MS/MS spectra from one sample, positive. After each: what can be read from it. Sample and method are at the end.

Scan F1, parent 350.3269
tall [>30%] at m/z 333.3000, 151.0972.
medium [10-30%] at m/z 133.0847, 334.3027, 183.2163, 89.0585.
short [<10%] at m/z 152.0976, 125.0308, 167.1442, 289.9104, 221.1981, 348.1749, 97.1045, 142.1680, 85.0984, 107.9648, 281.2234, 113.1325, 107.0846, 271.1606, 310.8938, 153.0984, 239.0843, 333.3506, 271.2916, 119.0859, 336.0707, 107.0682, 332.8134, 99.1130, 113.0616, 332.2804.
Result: Tentatively 2-[2-(2-tridecoxyethoxy)ethoxy]ethanol, CCCCCCCCCCCCCOCCOCCOCCO or a related isomer (C19H40O4, [M+NH4]+). A better scan would help confirm this. (p = 0.62). Retention 7.2 min.
Structure candidates for C19H40O4 [M+NH4]+, most likely first: 2-[2-(2-tridecoxyethoxy)ethoxy]ethanol, CCCCCCCCCCCCCOCCOCCOCCO, p=0.62 | not listed, p=0.38
Peaks: 333.3000 C19H41O4+ (loss of NH3) | 167.1442 C11H19O+ | 151.0972 C6H15O4+ | 119.0859 C9H11+ | 113.1325 C8H17+ | 107.0846 C8H11+

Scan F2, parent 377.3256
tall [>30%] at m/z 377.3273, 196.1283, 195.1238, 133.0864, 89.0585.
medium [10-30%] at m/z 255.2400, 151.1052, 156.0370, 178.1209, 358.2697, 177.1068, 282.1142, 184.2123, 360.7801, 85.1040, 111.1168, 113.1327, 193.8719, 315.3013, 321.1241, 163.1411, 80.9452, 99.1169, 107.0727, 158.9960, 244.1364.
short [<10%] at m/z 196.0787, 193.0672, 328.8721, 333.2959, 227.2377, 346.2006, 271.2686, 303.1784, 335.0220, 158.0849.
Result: Ion formula C21H45O5+; adduct and structure open. A better scan would help confirm this. Retention 7.2 min.

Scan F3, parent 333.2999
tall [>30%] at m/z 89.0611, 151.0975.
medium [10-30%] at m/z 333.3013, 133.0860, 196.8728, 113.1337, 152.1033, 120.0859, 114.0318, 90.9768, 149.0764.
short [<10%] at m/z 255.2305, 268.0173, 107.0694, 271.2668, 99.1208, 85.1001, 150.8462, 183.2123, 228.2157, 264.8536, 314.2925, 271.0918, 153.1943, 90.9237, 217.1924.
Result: Tentatively 2-[2-(2-tridecoxyethoxy)ethoxy]ethanol, CCCCCCCCCCCCCOCCOCCOCCO or a related isomer (C19H40O4, [M+H]+). (p = 0.51). Retention 7.3 min.
Structure candidates for C19H40O4 [M+H]+, most likely first: 2-[2-(2-tridecoxyethoxy)ethoxy]ethanol, CCCCCCCCCCCCCOCCOCCOCCO, p=0.41 | not listed, p=0.59
Peaks: 333.3013 C19H41O4+ (precursor) | 255.2305 C16H31O2+ (loss of C3H10O2) | 151.0975 C6H15O4+ | 113.1337 C8H17+ | 107.0694 C4H11O3+ | 85.1001 C6H13+

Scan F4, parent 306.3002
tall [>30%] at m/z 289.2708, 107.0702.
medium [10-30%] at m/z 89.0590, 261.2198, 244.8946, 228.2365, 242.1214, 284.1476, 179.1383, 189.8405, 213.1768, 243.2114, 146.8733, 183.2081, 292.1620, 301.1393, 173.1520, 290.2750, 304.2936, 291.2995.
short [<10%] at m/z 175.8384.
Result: Best ion formula, uncertain: C17H40NO3+. This ion alone may not settle the call. Much of the strong signal is not assigned to this ion. Retention 7.3 min.

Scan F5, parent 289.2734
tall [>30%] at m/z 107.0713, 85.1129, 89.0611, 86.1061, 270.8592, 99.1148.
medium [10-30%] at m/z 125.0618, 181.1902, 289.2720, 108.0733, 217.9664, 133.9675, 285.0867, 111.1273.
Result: Ion formula C17H37O3+; adduct and structure open. A better scan would help confirm this. Much of the strong signal is not assigned to this ion. Retention 7.3 min.

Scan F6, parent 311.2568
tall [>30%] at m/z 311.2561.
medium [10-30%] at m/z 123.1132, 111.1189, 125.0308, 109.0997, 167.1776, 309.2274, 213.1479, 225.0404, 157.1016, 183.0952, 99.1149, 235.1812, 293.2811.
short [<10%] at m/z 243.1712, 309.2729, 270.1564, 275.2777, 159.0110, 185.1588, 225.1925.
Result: Ion formula C17H36NaO3+; adduct and structure open. This ion alone may not settle the call. Retention 7.3 min.

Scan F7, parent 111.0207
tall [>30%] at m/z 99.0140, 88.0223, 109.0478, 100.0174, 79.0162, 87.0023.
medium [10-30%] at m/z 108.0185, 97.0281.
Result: Best ion formula, uncertain: C2H8O3P+. A better scan would help confirm this. Much of the strong signal is not assigned to this ion. Retention 7.3 min.

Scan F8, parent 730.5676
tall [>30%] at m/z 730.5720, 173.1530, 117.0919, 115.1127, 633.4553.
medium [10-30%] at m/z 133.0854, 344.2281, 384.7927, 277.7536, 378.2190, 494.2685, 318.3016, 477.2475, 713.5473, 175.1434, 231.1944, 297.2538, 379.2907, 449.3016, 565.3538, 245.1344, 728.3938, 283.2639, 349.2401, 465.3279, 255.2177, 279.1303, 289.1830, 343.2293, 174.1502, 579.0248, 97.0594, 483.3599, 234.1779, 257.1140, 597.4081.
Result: Best ion formula, uncertain: C37H80NO12+. This ion alone may not settle the call. Retention 7.3 min.

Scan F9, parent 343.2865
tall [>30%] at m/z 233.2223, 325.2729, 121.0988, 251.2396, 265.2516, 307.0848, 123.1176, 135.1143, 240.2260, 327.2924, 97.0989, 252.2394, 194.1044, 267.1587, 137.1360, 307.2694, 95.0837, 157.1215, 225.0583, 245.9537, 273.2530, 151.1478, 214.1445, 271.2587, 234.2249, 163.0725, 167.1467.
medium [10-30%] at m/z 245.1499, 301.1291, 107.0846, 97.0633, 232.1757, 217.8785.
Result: Fragments with one fitting formula: 151.1478 C11H19+, 123.1176 C9H15+. Retention 7.3 min.

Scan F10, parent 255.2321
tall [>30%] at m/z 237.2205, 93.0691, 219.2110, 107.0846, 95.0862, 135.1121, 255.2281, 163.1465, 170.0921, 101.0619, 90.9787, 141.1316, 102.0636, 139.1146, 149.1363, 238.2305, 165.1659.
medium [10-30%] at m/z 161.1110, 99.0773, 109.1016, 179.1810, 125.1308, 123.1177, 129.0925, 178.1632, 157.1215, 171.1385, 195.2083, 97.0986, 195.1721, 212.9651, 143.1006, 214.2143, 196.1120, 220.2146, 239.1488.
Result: Ion formula C16H31O2+; adduct and structure open. Much of the strong signal is not assigned to this ion. Retention 7.4 min.

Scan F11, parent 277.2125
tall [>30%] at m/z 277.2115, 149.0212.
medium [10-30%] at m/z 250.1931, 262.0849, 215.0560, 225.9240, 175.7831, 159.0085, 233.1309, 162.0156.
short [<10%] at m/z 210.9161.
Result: Best ion formula, uncertain: C16H30NaO2+. This ion alone may not settle the call. Much of the strong signal is not assigned to this ion. Retention 7.4 min.

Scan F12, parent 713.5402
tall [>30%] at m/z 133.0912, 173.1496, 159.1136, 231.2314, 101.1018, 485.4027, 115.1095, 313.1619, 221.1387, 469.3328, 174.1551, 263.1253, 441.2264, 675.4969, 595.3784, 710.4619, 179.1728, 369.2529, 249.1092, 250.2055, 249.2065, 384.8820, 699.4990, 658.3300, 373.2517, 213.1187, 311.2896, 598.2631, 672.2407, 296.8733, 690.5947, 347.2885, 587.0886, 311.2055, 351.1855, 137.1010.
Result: Best ion formula, uncertain: C37H77O12+. A better scan would help confirm this. Much of the strong signal is not assigned to this ion. Retention 7.4 min.

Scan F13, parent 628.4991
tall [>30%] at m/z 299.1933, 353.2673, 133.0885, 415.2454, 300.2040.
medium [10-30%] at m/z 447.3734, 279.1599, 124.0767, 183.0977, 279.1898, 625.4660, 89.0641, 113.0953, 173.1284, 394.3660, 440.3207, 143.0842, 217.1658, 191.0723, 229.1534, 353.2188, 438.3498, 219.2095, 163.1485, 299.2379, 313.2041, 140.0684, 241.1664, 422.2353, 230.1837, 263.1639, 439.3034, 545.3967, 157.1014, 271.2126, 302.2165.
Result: Best ion formula, uncertain: C32H70NO10+. A better scan would help confirm this. Much of the strong signal is not assigned to this ion. Retention 7.4 min.

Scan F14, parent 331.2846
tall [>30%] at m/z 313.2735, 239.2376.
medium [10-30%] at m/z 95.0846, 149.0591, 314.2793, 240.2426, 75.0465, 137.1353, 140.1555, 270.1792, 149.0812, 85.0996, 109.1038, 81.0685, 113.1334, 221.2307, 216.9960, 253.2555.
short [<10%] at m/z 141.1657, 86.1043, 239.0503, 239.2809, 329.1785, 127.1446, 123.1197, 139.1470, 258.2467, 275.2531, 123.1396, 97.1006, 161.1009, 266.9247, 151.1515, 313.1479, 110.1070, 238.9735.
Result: Tentatively the lipid MG 16:0 (C19H38O4, [M+H]+). (p = 0.64). Retention 7.4 min.
Peaks: 313.2735 C19H37O3+ (loss of H2O) | 239.2376 C16H31O+ (loss of C3H8O3) | 149.0812 C6H13O4+ | 139.1470 C10H19+ | 113.1334 C8H17+ | 97.1006 C7H13+ | 95.0846 C7H11+ | 85.0996 C6H13+ | 81.0685 C6H9+

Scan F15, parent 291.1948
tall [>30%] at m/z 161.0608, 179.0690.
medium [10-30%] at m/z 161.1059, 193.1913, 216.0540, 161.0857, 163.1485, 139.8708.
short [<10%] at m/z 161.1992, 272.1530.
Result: [M+H]+ of C18H26O3; best candidate, uncertain: Octinoxate, CCCCC(CC)COC(=O)C=Cc1ccc(OC)cc1. Class: Cinnamic acids and derivatives. (p = 0.56). Retention 7.5 min.
Structure candidates for C18H26O3 [M+H]+, most likely first: Octinoxate, CCCCC(CC)COC(=O)C=Cc1ccc(OC)cc1, p=0.56 | octyl 3-(4-methoxyphenyl)prop-2-enoate, CCCCCCCCOC(=O)C=Cc1ccc(OC)cc1, p=0.11 | not listed, p=0.33
Peaks: 179.0690 C10H11O3+ | 163.1485 C12H19+ | 161.0608 C10H9O2+

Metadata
Organism: Homo sapiens
Mass spectrometer: maXis
Method: C18 positive ESI, maXis Q-TOF
Treatment: common beauty products applied
Material: skin swab, Arm
Time: week 5.5
Clinical group: healthy
Study: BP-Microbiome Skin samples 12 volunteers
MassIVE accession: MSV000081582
